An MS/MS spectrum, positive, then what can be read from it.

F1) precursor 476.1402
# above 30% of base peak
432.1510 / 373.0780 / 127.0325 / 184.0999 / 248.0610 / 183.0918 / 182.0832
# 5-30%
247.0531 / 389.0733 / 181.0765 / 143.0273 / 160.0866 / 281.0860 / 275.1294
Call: Mass differences fit CO2 to 432.1510. Small ions: 160.0866 C9H10N3+. Formula candidates: C27H23N3NaO2S+ (98% of fragment height). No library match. Retention time: 77 s.

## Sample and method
Source given for the study: environmental samples
Acquired on: Q Exactive
Method: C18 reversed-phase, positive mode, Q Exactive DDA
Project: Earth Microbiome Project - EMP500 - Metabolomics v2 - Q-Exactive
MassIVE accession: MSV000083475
